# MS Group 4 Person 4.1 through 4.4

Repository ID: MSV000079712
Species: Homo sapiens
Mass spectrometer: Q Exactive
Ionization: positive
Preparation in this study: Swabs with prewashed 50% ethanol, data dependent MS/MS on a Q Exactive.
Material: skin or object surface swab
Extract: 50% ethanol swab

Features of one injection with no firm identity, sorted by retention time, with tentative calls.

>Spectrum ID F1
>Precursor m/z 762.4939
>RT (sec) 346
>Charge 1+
81.0705, 1244 = C6H9+
83.0861, 1376 = C6H11+
89.0602, 2375 = C4H9O2+
97.1016, 4956 = C7H13+
107.0858, 1518 = C8H11+
109.1015, 1692 = C8H13+
125.0962, 6508 = C8H13O+
133.0860, 1357
135.0805, 839 = C9H11O+
153.0909, 1227 = C9H13O2+
171.1015, 1394 = C9H15O3+
189.1120, 6259 = C9H17O4+
227.1276, 9999 = C12H19O4+
228.1309, 1459
245.1381, 924 = C12H21O5+
397.2219, 3115 = C21H33O7+
399.2374, 1756 = C21H35O7+
415.2323, 2617 = C21H35O8+
Result: C39H72NO13+; most likely C39H68O13 as [M+NH4]+. No structure assigned.

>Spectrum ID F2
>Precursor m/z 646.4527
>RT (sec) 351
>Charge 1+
83.0861, 2898 = C6H11+
89.0602, 4177
97.1016, 2636 = C7H13+
125.0963, 3205 = C8H13O+
143.0703, 2225 = C7H11O3+
175.0964, 2444 = C8H15O4+
185.0808, 3166 = C9H13O4+
189.1120, 3408 = C9H17O4+
199.0963, 2685 = C10H15O4+
213.1120, 6669 = C11H17O4+
227.1275, 9999 = C12H19O4+
355.1746, 2780 = C18H27O7+
373.1853, 4477 = C18H29O8+
441.3205, 2229 = C25H45O6+
469.3525, 2251 = C27H49O6+
483.3675, 6440 = C28H51O6+
484.3714, 2553
611.4144, 2376 = C34H59O9+ loss of H2O + NH3
Result: Ion formula probably C34H64NO10+.

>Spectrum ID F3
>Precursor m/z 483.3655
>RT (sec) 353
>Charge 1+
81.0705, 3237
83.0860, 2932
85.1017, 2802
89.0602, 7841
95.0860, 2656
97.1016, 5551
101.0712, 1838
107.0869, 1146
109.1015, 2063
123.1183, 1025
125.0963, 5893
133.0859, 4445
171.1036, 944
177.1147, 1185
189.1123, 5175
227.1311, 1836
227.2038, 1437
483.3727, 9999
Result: Fragments with one fitting formula: 109.1015 C8H13+, 101.0712 C4H9N2O+, 97.1016 C7H13+, 95.0860 C7H11+, 89.0602 C4H9O2+, 85.1017 C6H13+, 83.0860 C6H11+, 81.0705 C6H9+.

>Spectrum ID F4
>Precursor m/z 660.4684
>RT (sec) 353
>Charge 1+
83.0861, 3069 = C6H11+
89.0602, 1699
97.1016, 2253 = C7H13+
111.0807, 1659 = C7H11O+
125.0961, 2932 = C8H13O+
143.0703, 3613 = C7H11O3+
175.0964, 3112 = C8H15O4+
189.1120, 3340 = C9H17O4+
199.0964, 4082 = C10H15O4+
213.1120, 6489 = C11H17O4+
227.1276, 9999 = C12H19O4+
369.1903, 5136
387.2009, 5258 = C19H31O8+
455.3360, 2590 = C26H47O6+
469.3517, 2654 = C27H49O6+
483.3680, 3198 = C28H51O6+
625.4302, 3996 = C35H61O9+ loss of H2O + NH3
626.4342, 1865
Result: Ion formula probably C35H66NO10+.

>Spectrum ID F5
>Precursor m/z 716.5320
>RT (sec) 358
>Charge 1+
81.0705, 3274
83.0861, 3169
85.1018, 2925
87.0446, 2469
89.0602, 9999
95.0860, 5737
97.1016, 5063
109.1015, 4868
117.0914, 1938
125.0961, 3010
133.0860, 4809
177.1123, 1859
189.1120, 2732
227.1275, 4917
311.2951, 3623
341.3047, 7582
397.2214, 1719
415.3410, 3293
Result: Tentative formulas, best first: C39H74NO10+ (97% of fragment height). Assuming C39H74NO10+: fragment formulas: 415.3410 C24H47O5+, 341.3047 C21H41O3+, 311.2951 C20H39O2+, 227.1275 C12H19O4+, 189.1120 C9H17O4+, 125.0961 C8H13O+, 117.0914 C6H13O2+, 109.1015 C8H13+, 97.1016 C7H13+, 95.0860 C7H11+, 87.0446 C4H7O2+, 85.1018 C6H13+, 83.0861 C6H11+, 81.0705 C6H9+.

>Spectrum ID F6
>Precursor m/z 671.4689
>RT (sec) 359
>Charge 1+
83.0861, 2367 = C6H11+
85.1017, 1420 = C6H13+
87.0446, 1504 = C4H7O2+
89.0602, 5800
97.1016, 5473 = C7H13+
117.0913, 1784 = C6H13O2+
125.0963, 6630 = C8H13O+
133.0859, 2280
189.1121, 7616 = C9H17O4+
227.1276, 9999 = C12H19O4+
228.1312, 1286
283.2629, 3667 = C18H35O2+
284.2659, 1254
311.2937, 1498 = C20H39O2+
397.2220, 4328 = C21H33O7+
415.2326, 3340 = C21H35O8+
483.3674, 3974 = C28H51O6+
653.4595, 2041
Result: Ion formula probably C37H67O10+.

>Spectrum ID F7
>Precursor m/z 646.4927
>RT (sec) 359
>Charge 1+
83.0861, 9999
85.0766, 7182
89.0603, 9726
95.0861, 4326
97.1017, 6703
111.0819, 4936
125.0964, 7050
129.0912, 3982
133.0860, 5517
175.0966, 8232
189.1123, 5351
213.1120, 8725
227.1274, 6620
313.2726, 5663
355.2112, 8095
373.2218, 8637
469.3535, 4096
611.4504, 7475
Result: Fragments with one fitting formula: 97.1017 C7H13+, 95.0861 C7H11+, 89.0603 C4H9O2+, 85.0766 C4H9N2+, 83.0861 C6H11+. Tentative formulas, best first: C35H68NO9+ (90% of fragment height).

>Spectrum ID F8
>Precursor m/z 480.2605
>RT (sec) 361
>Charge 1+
85.1017, 679 = C6H13+
89.0602, 3330 = C4H9O2+
117.0912, 643 = C6H13O2+
133.0860, 1927
167.9936, 9999
168.9969, 926
169.9894, 485
173.1535, 544 = C10H21O2+
179.0003, 572
205.0159, 608
239.1486, 722 = C10H23O6+
331.1924, 443 = C20H27O4+
357.2088, 463 = C22H29O4+
375.2192, 605 = C22H31O5+
401.2346, 4731 = C24H33O5+ loss of CH5NO3
402.2379, 823
462.2492, 1044 = C25H36NO7+ loss of H2O
463.3995, 733
Result: Ion formula probably C25H38NO8+.

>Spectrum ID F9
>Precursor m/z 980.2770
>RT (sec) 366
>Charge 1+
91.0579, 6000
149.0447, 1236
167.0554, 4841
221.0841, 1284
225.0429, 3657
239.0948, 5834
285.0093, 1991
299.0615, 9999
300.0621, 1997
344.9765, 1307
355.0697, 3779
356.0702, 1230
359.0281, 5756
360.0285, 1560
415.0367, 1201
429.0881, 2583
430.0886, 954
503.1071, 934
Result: Reads as siloxane background ion.

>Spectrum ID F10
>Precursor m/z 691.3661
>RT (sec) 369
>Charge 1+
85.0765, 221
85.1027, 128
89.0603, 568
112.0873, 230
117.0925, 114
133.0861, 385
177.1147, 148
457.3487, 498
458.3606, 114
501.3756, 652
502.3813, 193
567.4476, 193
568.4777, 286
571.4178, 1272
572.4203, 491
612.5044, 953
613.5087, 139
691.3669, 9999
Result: Fragments with one fitting formula: 89.0603 C4H9O2+, 85.0765 C4H9N2+.

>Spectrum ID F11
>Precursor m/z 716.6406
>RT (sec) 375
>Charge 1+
75.0447, 2898 = C3H7O2+
81.0705, 3527 = C6H9+
83.0861, 2876 = C6H11+
85.1018, 2257 = C6H13+
89.0602, 4697
95.0860, 5219 = C7H11+
97.1017, 4675 = C7H13+
109.1015, 4453 = C8H13+
111.1171, 1813 = C8H15+
123.1172, 2468 = C9H15+
131.0720, 2678
133.0862, 2293
341.3046, 9999 = C21H41O3+
342.3082, 2619
415.3415, 5883 = C24H47O5+
416.3447, 1839
681.5995, 3027
682.6066, 1692
Result: Ion formula probably C42H86NO7+.

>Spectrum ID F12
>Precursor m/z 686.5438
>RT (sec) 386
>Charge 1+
83.0868, 756
85.1017, 1730 = C6H13+
87.0447, 1052 = C4H7O2+
89.0602, 9999 = C4H9O2+
97.1017, 917 = C7H13+
110.0726, 489
117.0910, 1185 = C6H13O2+
133.0860, 5283
134.0910, 494
177.1121, 1744 = C8H17O4+
255.2351, 712
283.2862, 579
341.2748, 619
561.4320, 496
604.4600, 708
606.4630, 501
667.6538, 674
669.5222, 567
Result: Tentatively CCCCCCCCCCCCCCCOCCOCCOCCOCCOCCOCCOCCOCCOCCOCCO or a related isomer (C35H72O11, [M+NH4]+). Likely class: Organooxygen compounds.
Structure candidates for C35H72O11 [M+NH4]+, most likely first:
- CCCCCCCCCCCCCCCOCCOCCOCCOCCOCCOCCOCCOCCOCCOCCO: 0.36
- other: 0.64

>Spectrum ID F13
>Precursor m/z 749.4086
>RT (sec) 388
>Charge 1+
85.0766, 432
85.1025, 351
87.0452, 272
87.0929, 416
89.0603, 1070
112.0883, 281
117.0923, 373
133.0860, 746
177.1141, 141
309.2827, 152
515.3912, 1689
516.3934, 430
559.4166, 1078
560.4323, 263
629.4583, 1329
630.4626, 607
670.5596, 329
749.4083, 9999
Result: Fragments with one fitting formula: 117.0923 C6H13O2+, 89.0603 C4H9O2+, 87.0452 C4H7O2+, 85.0766 C4H9N2+.

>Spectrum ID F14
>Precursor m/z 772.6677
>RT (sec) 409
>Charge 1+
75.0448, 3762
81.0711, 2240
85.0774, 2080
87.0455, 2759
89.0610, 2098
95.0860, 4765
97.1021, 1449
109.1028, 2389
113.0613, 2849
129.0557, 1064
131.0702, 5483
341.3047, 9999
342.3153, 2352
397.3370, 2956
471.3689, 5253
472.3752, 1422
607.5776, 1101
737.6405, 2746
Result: Fragments with one fitting formula: 129.0557 C6H9O3+, 97.1021 C7H13+, 95.0860 C7H11+, 75.0448 C3H7O2+.

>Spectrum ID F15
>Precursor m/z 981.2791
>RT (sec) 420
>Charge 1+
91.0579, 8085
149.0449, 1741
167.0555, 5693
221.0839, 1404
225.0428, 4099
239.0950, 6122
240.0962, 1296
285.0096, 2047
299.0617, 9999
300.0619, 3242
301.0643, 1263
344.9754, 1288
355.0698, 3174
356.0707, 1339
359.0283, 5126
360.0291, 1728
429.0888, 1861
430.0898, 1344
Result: Reads as siloxane background ion.
